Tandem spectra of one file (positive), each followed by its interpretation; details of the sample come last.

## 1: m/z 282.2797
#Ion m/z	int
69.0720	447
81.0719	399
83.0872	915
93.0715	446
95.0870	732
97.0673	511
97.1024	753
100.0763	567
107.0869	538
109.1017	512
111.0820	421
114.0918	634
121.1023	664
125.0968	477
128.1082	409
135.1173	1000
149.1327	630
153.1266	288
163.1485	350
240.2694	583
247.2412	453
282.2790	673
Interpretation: Precursor loses C2H2O to 240.2694. By mass alone: 128.1082 C7H14NO+, 125.0968 C8H13O+, 114.0918 C6H12NO+, 109.1017 C8H13+, 100.0763 C5H10NO+, 97.1024 C7H13+. Eluted at 8.0 min.

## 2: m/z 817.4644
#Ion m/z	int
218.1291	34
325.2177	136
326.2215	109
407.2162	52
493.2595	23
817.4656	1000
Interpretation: Likely formula C50H66O8 ([M+Na]+, ion C50H66NaO8+). This scan alone may not settle the call. Eluted at 8.2 min.
Peak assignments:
- 325.2177 C22H29O2+
- 817.4656 C50H66NaO8+ precursor
Chance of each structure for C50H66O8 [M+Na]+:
- CC(C)(C)c1cc(C(C)(CC(=O)OCCOC(=O)CC(C)(c2ccc(O)c(C(C)(C)C)c2)c2ccc(O)c(C(C)(C)C)c2)c2ccc(O)c(C(C)(C)C)c2)ccc1O (0.37)
- CC(C)(C)c1cc(O)ccc1C(C)(CC(=O)OCCOC(=O)CC(C)(c1ccc(O)cc1C(C)(C)C)c1ccc(O)cc1C(C)(C)C)c1ccc(O)cc1C(C)(C)C (0.05)
- something else (0.58)

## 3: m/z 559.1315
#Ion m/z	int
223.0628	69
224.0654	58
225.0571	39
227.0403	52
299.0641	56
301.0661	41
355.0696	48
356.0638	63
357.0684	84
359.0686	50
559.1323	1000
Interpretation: Reads as siloxane background ion. This scan alone may not settle the call. Eluted at 8.5 min.

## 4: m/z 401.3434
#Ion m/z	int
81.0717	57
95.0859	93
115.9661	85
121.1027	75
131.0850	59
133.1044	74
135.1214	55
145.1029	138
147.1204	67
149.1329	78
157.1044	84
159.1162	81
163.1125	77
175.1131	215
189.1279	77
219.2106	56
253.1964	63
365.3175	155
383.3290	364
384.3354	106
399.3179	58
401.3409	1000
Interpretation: By mass alone: 163.1125 C11H15O+, 149.1329 C11H17+, 95.0859 C7H11+. Eluted at 9.0 min.

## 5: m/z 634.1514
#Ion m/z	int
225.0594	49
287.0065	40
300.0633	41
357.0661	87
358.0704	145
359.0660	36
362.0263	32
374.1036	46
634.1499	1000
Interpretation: Formula candidates: C39H24NO8+, score 0.11. Eluted at 9.1 min.

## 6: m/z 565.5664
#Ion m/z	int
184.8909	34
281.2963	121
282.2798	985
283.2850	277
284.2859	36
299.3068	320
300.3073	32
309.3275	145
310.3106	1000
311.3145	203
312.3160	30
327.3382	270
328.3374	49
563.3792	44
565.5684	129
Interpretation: Ion formula C36H73N2O2+; adduct and structure open. Likely class: Fatty Acyls. Eluted at 9.4 min.
Peak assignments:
- 281.2963 C18H37N2+
- 282.2798 C18H36NO+
- 299.3068 C18H39N2O+
- 309.3275 C20H41N2+
- 327.3382 C20H43N2O+
- 565.5684 C36H73N2O2+ precursor

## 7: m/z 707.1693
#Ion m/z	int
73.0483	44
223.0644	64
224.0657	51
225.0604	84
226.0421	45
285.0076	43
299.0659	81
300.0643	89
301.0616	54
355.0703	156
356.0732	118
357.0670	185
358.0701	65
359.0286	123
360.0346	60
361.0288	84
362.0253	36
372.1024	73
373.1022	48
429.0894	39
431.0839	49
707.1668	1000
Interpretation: Reads as siloxane background ion. This scan alone may not settle the call. Eluted at 9.6 min.

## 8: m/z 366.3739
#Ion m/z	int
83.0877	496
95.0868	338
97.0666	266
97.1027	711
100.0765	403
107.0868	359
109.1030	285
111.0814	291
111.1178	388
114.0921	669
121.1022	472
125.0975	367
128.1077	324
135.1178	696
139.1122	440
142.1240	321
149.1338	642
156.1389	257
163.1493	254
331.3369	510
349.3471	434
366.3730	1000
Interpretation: A weak lead: FA 24:1 amide, C24H47NO, [M+H]+. Eluted at 9.8 min.
Peak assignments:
- 95.0868 C7H11+
- 97.1027 C7H13+
- 100.0765 C5H10NO+
- 107.0868 C8H11+
- 111.0814 C7H11O+
- 111.1178 C8H15+
- 114.0921 C6H12NO+
- 121.1022 C9H13+
- 125.0975 C8H13O+
- 128.1077 C7H14NO+
- 135.1178 C10H15+
- 139.1122 C9H15O+
- 142.1240 C8H16NO+
- 149.1338 C11H17+
- 156.1389 C9H18NO+
- 163.1493 C12H19+
- 331.3369 C24H43+ (H2O + NH3 lost)
- 349.3471 C24H45O+ (NH3 lost)
- 366.3730 C24H48NO+ precursor

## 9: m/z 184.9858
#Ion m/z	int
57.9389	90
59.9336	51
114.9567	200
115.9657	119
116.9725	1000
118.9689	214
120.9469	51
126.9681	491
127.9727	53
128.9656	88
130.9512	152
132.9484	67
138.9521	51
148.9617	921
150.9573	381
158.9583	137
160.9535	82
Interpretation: Reads as inorganic or metal-containing ion. Eluted at 10.5 min.

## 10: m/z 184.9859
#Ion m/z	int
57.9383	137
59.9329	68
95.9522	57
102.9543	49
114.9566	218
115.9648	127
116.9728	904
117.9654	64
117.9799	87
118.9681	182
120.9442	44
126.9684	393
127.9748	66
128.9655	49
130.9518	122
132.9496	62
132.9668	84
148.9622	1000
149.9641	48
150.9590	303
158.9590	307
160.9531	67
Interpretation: Reads as inorganic or metal-containing ion. Eluted at 11.0 min.

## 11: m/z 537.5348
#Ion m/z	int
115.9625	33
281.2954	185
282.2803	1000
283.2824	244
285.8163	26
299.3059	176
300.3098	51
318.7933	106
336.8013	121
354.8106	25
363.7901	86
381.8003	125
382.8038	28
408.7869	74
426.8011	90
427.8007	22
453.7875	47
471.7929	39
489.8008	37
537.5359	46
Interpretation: [M+H]+ of C34H68N2O2; a weak lead is N-[2-(hexadecanoylamino)ethyl]hexadecanamide, CCCCCCCCCCCCCCCC(=O)NCCNC(=O)CCCCCCCCCCCCCCC or something close to it. Likely class: Fatty Acyls. Eluted at 11.4 min.
Peak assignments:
- 282.2803 C18H36NO+
- 537.5359 C34H69N2O2+ precursor
Chance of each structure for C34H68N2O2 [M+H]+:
- N-[2-(hexadecanoylamino)ethyl]hexadecanamide, CCCCCCCCCCCCCCCC(=O)NCCNC(=O)CCCCCCCCCCCCCCC (0.66)
- something else (0.34)

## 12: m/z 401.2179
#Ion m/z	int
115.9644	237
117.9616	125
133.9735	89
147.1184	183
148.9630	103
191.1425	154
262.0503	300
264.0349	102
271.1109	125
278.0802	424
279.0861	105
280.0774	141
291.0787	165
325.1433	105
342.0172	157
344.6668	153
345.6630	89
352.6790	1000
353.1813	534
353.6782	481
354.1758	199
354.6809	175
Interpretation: Reads as metal adduct ion. Eluted at 11.5 min.

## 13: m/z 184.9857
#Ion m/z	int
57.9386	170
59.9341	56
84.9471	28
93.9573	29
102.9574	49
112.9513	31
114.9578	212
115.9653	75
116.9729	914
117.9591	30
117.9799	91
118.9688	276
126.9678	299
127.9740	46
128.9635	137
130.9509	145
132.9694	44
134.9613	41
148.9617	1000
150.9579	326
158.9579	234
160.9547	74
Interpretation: Reads as inorganic or metal-containing ion. Eluted at 11.6 min.

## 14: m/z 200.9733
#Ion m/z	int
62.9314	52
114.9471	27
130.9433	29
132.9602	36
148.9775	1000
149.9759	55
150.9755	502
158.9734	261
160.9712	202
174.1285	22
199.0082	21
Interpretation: Reads as inorganic or metal-containing ion. Eluted at 12.1 min.

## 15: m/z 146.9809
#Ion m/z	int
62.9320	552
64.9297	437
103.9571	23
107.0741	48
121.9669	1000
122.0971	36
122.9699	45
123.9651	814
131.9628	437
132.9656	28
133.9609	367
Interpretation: Reads as inorganic or metal-containing ion. Eluted at 12.2 min.

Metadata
Source: Mus musculus
Mass spectrometer: impact
Method: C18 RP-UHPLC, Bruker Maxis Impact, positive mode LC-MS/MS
